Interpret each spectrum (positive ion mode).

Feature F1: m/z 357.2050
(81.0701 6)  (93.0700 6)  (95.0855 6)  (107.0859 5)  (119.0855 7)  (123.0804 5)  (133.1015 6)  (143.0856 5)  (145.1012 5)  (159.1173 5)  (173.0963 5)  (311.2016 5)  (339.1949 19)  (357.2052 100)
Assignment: Best ion formula, uncertain: C22H29O4+. A better scan would help confirm this. Estimated probability 0.86. tR 9.5 min.
Peak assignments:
  81.0701: C6H9+
  93.0700: C7H9+
  95.0855: C7H11+
  107.0859: C8H11+
  119.0855: C9H11+
  123.0804: C8H11O+
  133.1015: C10H13+
  143.0856: C11H11+
  159.1173: C12H15+
  173.0963: C12H13O+
  311.2016: C21H27O2+
  339.1949: C22H27O3+
  357.2052: precursor

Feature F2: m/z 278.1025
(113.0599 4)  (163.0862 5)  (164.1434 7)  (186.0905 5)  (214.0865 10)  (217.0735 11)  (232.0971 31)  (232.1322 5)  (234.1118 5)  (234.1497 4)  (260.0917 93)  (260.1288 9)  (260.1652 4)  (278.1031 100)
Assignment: C14H16NO5+; most likely C14H15NO5 as [M+H]+. No structure assigned. Estimated probability 0.85. tR 2.2 min.
Peak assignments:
  113.0599: C6H9O2+
  186.0905: C12H12NO+
  214.0865: C13H12NO2+
  217.0735: C12H11NO3+•
  232.0971: C13H14NO3+
  234.1118: C13H16NO3+
  260.0917: C14H14NO4+
  278.1031: precursor

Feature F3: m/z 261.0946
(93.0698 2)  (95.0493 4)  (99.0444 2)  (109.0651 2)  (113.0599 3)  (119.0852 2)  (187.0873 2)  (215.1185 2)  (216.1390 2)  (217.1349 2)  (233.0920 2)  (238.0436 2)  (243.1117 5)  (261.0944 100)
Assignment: Low-mass fragments fit 119.0852 C9H11+, 109.0651 C7H9O+, 99.0444 C5H7O2+, 95.0493 C6H7O+, 93.0698 C7H9+. Formula: undetermined. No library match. tR 1.6 min.

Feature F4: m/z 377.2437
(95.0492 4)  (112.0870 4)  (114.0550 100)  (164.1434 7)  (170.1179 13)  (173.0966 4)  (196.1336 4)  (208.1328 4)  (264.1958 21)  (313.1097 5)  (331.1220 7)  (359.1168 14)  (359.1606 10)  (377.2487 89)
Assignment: Candidate ion formulas, none certain: C21H33N2O4+ 0.90. The first would be C21H32N2O4 as [M+H]+. If C21H33N2O4+: fragment formulas: 264.1958 C16H26NO2+, 208.1328 C12H18NO2+, 196.1336 C11H18NO2+, 173.0966 C12H13O+, 170.1179 C9H16NO2+, 164.1434 C11H18N+, 114.0550 C5H8NO2+. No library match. tR 3.3 min.

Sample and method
Source given for the study: environmental samples
Acquired on: Q Exactive
Preparation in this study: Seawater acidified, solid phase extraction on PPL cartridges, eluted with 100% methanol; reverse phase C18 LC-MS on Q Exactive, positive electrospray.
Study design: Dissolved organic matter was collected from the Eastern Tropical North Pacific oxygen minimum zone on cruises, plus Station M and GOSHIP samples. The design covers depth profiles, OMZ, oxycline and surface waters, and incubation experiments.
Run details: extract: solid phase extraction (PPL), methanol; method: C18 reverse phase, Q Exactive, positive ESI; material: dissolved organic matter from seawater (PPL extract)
Project: Lab ETNP 2017 and 2018
Repository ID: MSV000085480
